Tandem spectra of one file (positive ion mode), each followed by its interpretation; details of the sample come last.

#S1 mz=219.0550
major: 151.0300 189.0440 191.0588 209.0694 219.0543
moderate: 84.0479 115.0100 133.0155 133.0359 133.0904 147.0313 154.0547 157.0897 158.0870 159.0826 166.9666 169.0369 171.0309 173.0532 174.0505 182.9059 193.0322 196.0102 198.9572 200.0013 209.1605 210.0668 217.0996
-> Best ion formula, uncertain: C14H7N2O+. Another ion of the same compound would help confirm this. tR 1.3 min.

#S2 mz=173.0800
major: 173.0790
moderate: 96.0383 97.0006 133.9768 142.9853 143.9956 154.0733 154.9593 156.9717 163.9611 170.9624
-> Best ion formula, uncertain: C6H14NaO4+. Another ion of the same compound would help confirm this. tR 1.3 min.

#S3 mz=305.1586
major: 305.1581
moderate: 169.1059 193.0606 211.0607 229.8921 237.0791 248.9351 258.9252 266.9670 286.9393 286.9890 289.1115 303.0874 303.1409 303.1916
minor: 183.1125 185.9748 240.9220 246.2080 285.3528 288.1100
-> Best ion formula, uncertain: C12H26NaO7+. Another ion of the same compound would help confirm this. tR 1.3 min.

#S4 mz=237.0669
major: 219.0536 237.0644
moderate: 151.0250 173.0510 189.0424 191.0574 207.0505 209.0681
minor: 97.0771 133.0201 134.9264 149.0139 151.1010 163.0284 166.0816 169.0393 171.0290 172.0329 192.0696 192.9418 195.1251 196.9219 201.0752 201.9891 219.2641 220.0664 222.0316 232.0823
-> C14H9N2O2+; most likely C14H8N2O2 as [M+H]+. No structure assigned. A better scan would help confirm this. (p = 0.73). tR 1.4 min.
Structure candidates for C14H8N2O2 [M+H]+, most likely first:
Quinolactacide, O=C1c2c([nH]c3ccccc3c2=O)-c2cccn21: 0.15
O=c1[nH]c2cccc3c(=O)[nH]c4cccc1c4c23: 0.03
something else: 0.82

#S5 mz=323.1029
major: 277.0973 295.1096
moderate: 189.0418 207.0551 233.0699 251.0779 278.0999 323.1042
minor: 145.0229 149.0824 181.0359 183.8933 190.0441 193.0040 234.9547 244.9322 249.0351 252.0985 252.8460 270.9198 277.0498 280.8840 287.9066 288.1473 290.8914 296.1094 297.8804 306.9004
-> Best ion formula, uncertain: C18H15N2O4+. A better scan would help confirm this. (p = 0.75). tR 1.5 min.
Peaks:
323.1042 = C18H15N2O4+ (precursor)
295.1096 = C17H15N2O3+
277.0973 = C17H13N2O2+
233.0699 = C15H9N2O+
207.0551 = C13H7N2O+

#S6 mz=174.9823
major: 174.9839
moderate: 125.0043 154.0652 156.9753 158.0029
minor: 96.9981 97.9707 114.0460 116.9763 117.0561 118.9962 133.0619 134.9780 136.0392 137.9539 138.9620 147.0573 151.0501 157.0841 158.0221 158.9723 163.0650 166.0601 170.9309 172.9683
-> Reads as inorganic or metal-containing ion. A better scan would help confirm this. (p = 0.78). tR 1.5 min.

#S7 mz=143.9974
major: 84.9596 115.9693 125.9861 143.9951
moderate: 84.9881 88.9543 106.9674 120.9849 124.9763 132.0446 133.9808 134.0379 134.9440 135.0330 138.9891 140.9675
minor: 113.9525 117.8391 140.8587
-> Reads as inorganic or metal-containing ion. (p = 0.80). tR 1.5 min.

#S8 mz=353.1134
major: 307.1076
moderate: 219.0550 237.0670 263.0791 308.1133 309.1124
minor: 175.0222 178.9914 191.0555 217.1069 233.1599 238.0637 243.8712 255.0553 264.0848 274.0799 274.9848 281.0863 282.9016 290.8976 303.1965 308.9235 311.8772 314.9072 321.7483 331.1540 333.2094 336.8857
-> Best ion formula, uncertain: C19H17N2O5+. A better scan would help confirm this. (p = 0.69). tR 1.6 min.
Peaks:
307.1076 = C18H15N2O3+
237.0670 = C14H9N2O2+

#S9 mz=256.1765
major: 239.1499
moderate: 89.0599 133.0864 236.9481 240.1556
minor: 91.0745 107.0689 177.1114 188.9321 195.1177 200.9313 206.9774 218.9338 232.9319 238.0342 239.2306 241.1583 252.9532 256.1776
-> Likely pentaethylene glycol, OCCOCCOCCOCCOCCO (C10H22O6, [M+NH4]+). Class: Organooxygen compounds. (p = 0.90). tR 1.6 min.
Structure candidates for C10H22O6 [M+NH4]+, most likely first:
pentaethylene glycol, OCCOCCOCCOCCOCCO: 0.90
something else: 0.10
Peaks:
256.1776 = C10H26NO6+ (precursor)
239.1499 = C10H23O6+
133.0864 = C6H13O3+ (piece *CCOCCOCCO)
89.0599 = C4H9O2+ (piece *CCOCCO)

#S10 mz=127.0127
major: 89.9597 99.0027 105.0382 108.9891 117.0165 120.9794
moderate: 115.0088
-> Reads as inorganic or metal-containing ion. A better scan would help confirm this. (p = 0.76). tR 1.6 min.

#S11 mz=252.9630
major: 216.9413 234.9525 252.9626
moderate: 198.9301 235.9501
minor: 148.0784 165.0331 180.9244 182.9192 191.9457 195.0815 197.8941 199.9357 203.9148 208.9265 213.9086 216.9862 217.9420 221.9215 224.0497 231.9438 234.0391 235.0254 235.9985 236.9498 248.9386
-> Reads as inorganic or metal-containing ion. (p = 0.80). tR 1.6 min.

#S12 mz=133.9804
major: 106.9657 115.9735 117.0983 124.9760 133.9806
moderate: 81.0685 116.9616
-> Reads as inorganic or metal-containing ion. A better scan would help confirm this. (p = 0.75). tR 1.6 min.

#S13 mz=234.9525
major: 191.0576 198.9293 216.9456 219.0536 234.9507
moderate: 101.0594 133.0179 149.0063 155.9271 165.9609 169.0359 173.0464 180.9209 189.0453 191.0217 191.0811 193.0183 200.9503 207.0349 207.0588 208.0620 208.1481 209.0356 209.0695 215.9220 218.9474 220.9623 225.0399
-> Reads as inorganic or metal-containing ion. A better scan would help confirm this. (p = 0.75). tR 1.7 min.

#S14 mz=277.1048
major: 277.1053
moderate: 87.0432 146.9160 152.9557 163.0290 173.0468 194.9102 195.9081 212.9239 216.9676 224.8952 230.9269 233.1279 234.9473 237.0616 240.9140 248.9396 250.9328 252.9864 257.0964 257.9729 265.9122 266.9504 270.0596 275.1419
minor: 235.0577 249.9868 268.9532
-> Neutral losses: HF to 257.0964, C3H6 to 235.0577. By mass alone: 87.0432 C4H7O2+. Formula: undetermined. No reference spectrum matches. tR 1.7 min.

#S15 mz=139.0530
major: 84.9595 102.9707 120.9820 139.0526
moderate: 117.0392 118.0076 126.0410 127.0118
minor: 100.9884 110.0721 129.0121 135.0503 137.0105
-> Reads as inorganic or metal-containing ion. (p = 0.80). tR 1.7 min.

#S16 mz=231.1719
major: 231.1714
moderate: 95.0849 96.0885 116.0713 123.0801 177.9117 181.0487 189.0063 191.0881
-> Best ion formula, uncertain: C11H23N2O3+. A better scan would help confirm this. tR 1.7 min.

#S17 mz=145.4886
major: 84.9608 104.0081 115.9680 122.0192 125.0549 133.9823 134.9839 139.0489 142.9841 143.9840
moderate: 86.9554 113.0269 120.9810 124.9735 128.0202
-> Reads as inorganic or metal-containing ion. A better scan would help confirm this. (p = 0.72). tR 1.8 min.

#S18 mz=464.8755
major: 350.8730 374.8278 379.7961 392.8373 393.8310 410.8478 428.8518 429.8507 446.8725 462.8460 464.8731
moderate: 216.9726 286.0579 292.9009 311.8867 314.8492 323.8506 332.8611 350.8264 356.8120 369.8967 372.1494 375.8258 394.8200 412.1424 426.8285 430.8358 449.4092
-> Neutral losses: 2 H2O to 428.8518. Formula: undetermined. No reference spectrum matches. tR 1.9 min.

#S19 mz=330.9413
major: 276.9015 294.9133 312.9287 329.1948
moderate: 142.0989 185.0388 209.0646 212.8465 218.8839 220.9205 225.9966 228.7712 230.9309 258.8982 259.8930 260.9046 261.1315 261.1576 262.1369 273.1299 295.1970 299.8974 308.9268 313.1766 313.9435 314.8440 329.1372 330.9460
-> Neutral losses: H2O to 312.9287, CH5N to 299.8974. Formula: undetermined. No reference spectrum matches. tR 1.9 min.

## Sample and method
Organism: Homo sapiens
Instrument: maXis
Preparation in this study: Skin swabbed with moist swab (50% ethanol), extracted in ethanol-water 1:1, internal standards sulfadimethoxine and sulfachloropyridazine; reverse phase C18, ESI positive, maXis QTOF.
Run details: extract: ethanol-water 1:1; method: C18 reverse phase, ESI positive, maXis; material: facial skin swab; clinical group: healthy
Data set: Shiseido skin samples
MassIVE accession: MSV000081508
